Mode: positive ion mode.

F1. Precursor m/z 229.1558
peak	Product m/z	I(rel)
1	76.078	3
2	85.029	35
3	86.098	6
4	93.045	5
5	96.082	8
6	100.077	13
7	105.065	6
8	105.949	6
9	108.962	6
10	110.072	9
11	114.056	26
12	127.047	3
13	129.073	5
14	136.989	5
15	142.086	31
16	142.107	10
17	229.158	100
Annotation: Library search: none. Candidate ion formulas, none certain: C11H21N2O3+ (score 0.47, explains 67%). By mass alone: 114.056 C5H8NO2+, 96.082 C6H10N+, 86.098 C5H12N+, 85.029 C4H5O2+. RT = 1.0 min

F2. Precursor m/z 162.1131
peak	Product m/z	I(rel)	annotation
1	79.024	7
2	79.053	6	C6H7+
3	84.958	7
4	85.028	25	C4H5O2+
5	102.099	12
6	103.040	15	C4H7O3+
7	162.113	100	C7H16NO3+ precursor
Annotation: The ion is C7H16NO3+. This scan alone may not settle the call. Confidence 0.94. RT = 0.7 min

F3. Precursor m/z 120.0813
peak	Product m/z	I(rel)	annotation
1	77.039	7	C6H5+
2	91.055	11	C7H7+
3	93.068	10	C7H9+
4	95.049	19
5	96.053	4
6	103.053	91	C8H7+
7	105.044	13
8	120.081	100	C8H10N+ precursor
Annotation: The ion is C8H10N+. This scan alone may not settle the call. Confidence 0.96. RT = 0.7 min

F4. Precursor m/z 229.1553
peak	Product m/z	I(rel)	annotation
1	82.066	18	C5H8N+
2	84.082	14	C5H10N+
3	85.029	100	C4H5O2+
4	98.975	13
5	101.056	17
6	108.961	12
7	109.067	11
8	124.090	10
9	125.957	11
10	133.005	14
11	135.946	15
12	142.087	12	C7H12NO2+
13	146.962	25
14	155.082	14	C7H11N2O2+
15	182.027	15
16	190.948	13
17	213.073	14
18	229.153	37	C11H21N2O3+ precursor
Annotation: Ion C11H21N2O3+, likely [M+H]+ of C11H20N2O3; structure open. This scan alone may not settle the call. Confidence 0.77. RT = 1.3 min

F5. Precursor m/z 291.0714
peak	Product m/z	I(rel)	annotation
1	81.069	9	C6H9+
2	86.061	11	C4H8NO+
3	111.075	8
4	145.992	12
5	153.085	10
6	159.029	100
7	160.037	10	C7H7NNaO2+
8	160.045	13
9	169.988	12
10	174.981	10
11	184.153	10
12	186.010	8
13	188.932	12
14	190.906	10
15	232.085	13
16	240.021	9
17	244.891	10
18	268.010	8
Annotation: Tentatively Inosine, O=c1nc[nH]c2c1ncn2C1OC(CO)C(O)C1O (C10H12N4O5, [M+Na]+). This scan alone may not settle the call. Confidence 0.66. RT = 0.5 min.
Candidates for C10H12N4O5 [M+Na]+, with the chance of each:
  Inosine, O=c1nc[nH]c2c1ncn2C1OC(CO)C(O)C1O 0.66
  Allopurinol riboside, OCC1OC(n2ncc3c(O)ncnc32)C(O)C1O 0.03
  none of these 0.31

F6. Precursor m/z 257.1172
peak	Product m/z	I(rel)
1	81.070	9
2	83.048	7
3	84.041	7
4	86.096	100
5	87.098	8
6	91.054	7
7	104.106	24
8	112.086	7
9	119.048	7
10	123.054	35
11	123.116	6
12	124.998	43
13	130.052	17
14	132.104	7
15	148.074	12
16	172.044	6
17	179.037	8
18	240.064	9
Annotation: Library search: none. Candidate ion formulas, none certain: C8H21N2O5S+ (score 0.13, explains 74%). By mass alone: 104.106 C5H14NO+, 86.096 C5H12N+. RT = 0.6 min

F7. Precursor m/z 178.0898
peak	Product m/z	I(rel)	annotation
1	82.065	10	C5H8N+
2	90.945	8
3	96.053	11
4	100.076	100	C5H10NO+
5	102.968	11
6	107.949	9
7	117.936	10
8	122.070	13
9	135.945	10
10	149.013	9
11	153.958	11
12	153.997	10
13	160.079	12	C7H14NOS+
Annotation: Ion C7H16NO2S+, likely [M+H]+ of C7H15NO2S; structure open. Confidence 0.74. RT = 1.1 min

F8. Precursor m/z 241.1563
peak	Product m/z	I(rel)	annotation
1	81.034	6	C5H5O+
2	84.081	23	C5H10N+
3	85.029	3	C4H5O2+
4	96.042	2
5	98.059	3	C5H8NO+
6	98.095	5	C6H12N+
7	99.091	2	C5H11N2+
8	100.115	2
9	111.081	3	C7H11O+
10	112.052	5
11	126.029	2
12	128.108	6	C7H14NO+
13	154.947	3
14	168.105	4
15	170.912	2
16	174.982	2
17	196.105	8
18	241.156	100	C12H21N2O3+ precursor
Annotation: Ion C12H21N2O3+, likely [M+H]+ of C12H20N2O3; structure open. This scan alone may not settle the call. Confidence 0.71. RT = 0.5 min

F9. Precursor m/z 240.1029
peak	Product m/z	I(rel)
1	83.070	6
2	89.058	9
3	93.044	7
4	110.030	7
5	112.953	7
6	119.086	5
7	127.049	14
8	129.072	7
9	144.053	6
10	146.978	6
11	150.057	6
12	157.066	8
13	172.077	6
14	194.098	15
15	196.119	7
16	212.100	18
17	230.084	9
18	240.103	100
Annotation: Tentative composition C15H14NO2+. This scan alone may not settle the call. RT = 1.4 min

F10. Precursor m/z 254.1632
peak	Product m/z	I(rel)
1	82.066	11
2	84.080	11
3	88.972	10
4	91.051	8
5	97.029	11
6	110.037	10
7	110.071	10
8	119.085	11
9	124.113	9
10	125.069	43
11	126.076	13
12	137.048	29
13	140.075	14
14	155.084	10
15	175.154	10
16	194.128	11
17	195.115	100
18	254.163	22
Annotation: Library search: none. No formula scored well. By mass alone: 124.113 C8H14N+, 84.080 C5H10N+, 82.066 C5H8N+. RT = 0.9 min

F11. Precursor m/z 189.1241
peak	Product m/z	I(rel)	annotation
1	86.063	10
2	86.095	9
3	87.100	10
4	97.968	10
5	115.056	23
6	117.056	8	C5H9O3+
7	118.065	100	C8H8N+
8	134.065	10
9	142.066	14
10	143.073	36
11	143.120	11
12	144.078	37
13	146.061	10
14	147.063	15
15	164.919	8
Annotation: Ion C8H17N2O3+, likely [M+H]+ of C8H16N2O3; structure open. Likely class: Carboxylic acids and derivatives. This scan alone may not settle the call. Confidence 0.92. RT = 1.4 min.
Candidates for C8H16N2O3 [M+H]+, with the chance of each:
  Gly-Leu, CC(C)CC(NC(=O)CN)C(=O)O 0.27
  none of these 0.73

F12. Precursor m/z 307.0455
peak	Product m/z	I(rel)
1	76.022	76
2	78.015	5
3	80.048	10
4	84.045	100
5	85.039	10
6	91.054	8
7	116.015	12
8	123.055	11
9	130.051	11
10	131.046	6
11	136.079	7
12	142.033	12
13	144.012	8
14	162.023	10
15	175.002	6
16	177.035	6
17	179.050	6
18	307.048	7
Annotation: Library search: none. No formula scored well. By mass alone: 91.054 C7H7+, 85.039 C3H5N2O+, 84.045 C4H6NO+. RT = 0.5 min

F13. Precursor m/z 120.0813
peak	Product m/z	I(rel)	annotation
1	91.054	9	C7H7+
2	93.070	13	C7H9+
3	95.050	10
4	103.055	77	C8H7+
5	105.046	10
6	118.066	9
7	120.081	100	C8H10N+ precursor
Annotation: The ion is C8H10N+. This scan alone may not settle the call. Confidence 0.98. RT = 0.7 min

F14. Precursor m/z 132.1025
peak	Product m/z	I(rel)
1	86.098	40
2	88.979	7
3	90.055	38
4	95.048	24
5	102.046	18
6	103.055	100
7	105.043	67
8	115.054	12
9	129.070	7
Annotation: Ion C6H14NO2+, likely [M+H]+ of C6H13NO2; structure open. Some main peaks are unassigned, so the spectrum may be mixed. RT = 0.9 min

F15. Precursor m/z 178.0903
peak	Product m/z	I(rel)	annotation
1	79.054	10	C6H7+
2	83.082	5
3	91.053	15	C7H7+
4	100.077	100	C5H10NO+
5	107.022	7
6	117.033	8
7	121.028	12
8	121.065	11
9	131.071	10
10	149.023	23
11	161.115	14
12	172.946	11
13	176.106	9
Annotation: Tentative composition C7H16NO2S+. This scan alone may not settle the call. Confidence 0.73. RT = 1.0 min

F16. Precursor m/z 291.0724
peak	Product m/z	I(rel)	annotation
1	84.044	6	C4H6NO+
2	84.080	15	C5H10N+
3	85.027	9
4	98.001	8
5	98.025	6	C4H4NO2+
6	98.057	6
7	105.975	8
8	114.064	6
9	115.056	10
10	136.934	9
11	147.047	10
12	159.029	100
13	160.139	7
14	175.118	10
15	214.927	8
16	279.108	6
17	286.899	6
18	291.070	19	C10H12N4NaO5+ precursor
Annotation: Tentatively Inosine, O=c1nc[nH]c2c1ncn2C1OC(CO)C(O)C1O (C10H12N4O5, [M+Na]+). This scan alone may not settle the call. Confidence 0.65. RT = 0.5 min.
Candidates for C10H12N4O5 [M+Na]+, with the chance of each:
  Inosine, O=c1nc[nH]c2c1ncn2C1OC(CO)C(O)C1O 0.65
  Allopurinol riboside, OCC1OC(n2ncc3c(O)ncnc32)C(O)C1O 0.03
  none of these 0.32

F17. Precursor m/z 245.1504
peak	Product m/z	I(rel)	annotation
1	80.050	15	C5H6N+
2	86.059	28	C4H8NO+
3	86.095	32	C5H12N+
4	88.968	9
5	91.054	22	C7H7+
6	94.065	12	C6H8N+
7	97.036	12
8	100.075	14	C5H10NO+
9	102.973	12
10	103.054	22	C8H7+
11	120.081	100	C8H10N+
12	121.088	23	C5H13O3+
13	125.074	8
14	128.951	11
15	132.066	28	C5H10NO3+
16	138.085	10
17	157.068	12
18	181.098	20	C9H13N2O2+
Annotation: The ion is C11H21N2O4+. This scan alone may not settle the call. Confidence 0.95. RT = 1.0 min

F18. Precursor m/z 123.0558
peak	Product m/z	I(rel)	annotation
1	78.035	13	C5H4N+
2	80.049	74	C5H6N+
3	96.045	16	C5H6NO+
4	123.055	100	C6H7N2O+ precursor
Annotation: [M+H]+ of C6H6N2O, probably Nicotinamide, NC(=O)c1cccnc1. Confidence 0.89. RT = 1.4 min.
Candidates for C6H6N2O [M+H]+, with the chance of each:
  Nicotinamide, NC(=O)c1cccnc1 0.89
  none of these 0.11

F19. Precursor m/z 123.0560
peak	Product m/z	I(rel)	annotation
1	78.033	11	C5H4N+
2	80.050	76	C5H6N+
3	81.053	5
4	96.046	27	C5H6NO+
5	123.056	100	C6H7N2O+ precursor
Annotation: [M+H]+ of C6H6N2O, probably Nicotinamide, NC(=O)c1cccnc1. Likely class: Pyridines and derivatives. Confidence 0.90. RT = 1.5 min.
Candidates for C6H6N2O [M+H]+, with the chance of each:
  Nicotinamide, NC(=O)c1cccnc1 0.90
  none of these 0.10

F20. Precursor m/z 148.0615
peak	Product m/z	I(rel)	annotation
1	84.045	100	C4H6NO+
2	85.029	8	C4H5O2+
3	88.044	11
4	102.056	10	C4H8NO2+
5	103.051	5
6	107.048	10
7	121.031	11
8	130.049	31	C5H8NO3+
9	131.073	10
Annotation: [M+H]+ of C5H9NO4, probably glutamic acid, NC(CCC(=O)O)C(=O)O. Confidence 0.90. RT = 0.7 min.
Candidates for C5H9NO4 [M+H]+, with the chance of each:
  glutamic acid, NC(CCC(=O)O)C(=O)O 0.90
  none of these 0.10

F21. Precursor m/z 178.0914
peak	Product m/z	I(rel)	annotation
1	97.069	13
2	100.076	100	C5H10NO+
3	101.076	11
4	104.008	9
5	115.058	7	C6H11S+
6	116.045	10
7	117.057	11
8	121.027	9
9	133.062	6
10	136.918	9
11	150.977	9
12	172.939	5
Annotation: Tentative composition C7H16NO2S+. This scan alone may not settle the call. Confidence 0.72. RT = 1.0 min

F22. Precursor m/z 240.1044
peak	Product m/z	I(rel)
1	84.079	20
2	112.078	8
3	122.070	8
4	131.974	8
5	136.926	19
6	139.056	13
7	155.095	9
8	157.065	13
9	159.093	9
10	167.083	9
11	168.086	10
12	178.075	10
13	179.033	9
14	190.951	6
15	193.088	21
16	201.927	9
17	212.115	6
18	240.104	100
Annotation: Tentative composition C15H14NO2+. This scan alone may not settle the call. RT = 1.3 min

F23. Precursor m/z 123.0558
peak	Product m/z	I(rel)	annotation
1	78.034	13	C5H4N+
2	80.050	59	C5H6N+
3	96.045	17	C5H6NO+
4	106.029	6	C6H4NO+
5	123.056	100	C6H7N2O+ precursor
Annotation: [M+H]+ of C6H6N2O, probably Nicotinamide, NC(=O)c1cccnc1. Confidence 0.90. RT = 1.4 min.
Candidates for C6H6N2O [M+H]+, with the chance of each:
  Nicotinamide, NC(=O)c1cccnc1 0.90
  none of these 0.10

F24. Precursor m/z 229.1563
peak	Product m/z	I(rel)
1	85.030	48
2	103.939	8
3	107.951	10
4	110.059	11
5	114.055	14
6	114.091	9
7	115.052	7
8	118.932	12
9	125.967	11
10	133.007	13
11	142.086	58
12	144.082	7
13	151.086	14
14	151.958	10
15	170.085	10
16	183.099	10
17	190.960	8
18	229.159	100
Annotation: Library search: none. Candidate ion formulas, none certain: C11H21N2O3+ (score 0.12, explains 55%). By mass alone: 85.030 C4H5O2+. RT = 1.1 min

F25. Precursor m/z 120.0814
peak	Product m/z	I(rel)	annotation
1	77.036	6
2	78.036	7
3	80.051	9
4	91.055	26	C7H7+
5	92.056	6
6	93.069	6	C7H9+
7	95.049	11
8	103.054	72	C8H7+
9	105.045	27
10	106.039	6
11	120.082	100	C8H10N+ precursor
Annotation: The ion is C8H10N+. This scan alone may not settle the call. Confidence 0.98. RT = 0.6 min

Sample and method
Organism: Mus musculus
Instrument: maXis
Health: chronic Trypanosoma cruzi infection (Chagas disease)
Material: heart tissue
Project: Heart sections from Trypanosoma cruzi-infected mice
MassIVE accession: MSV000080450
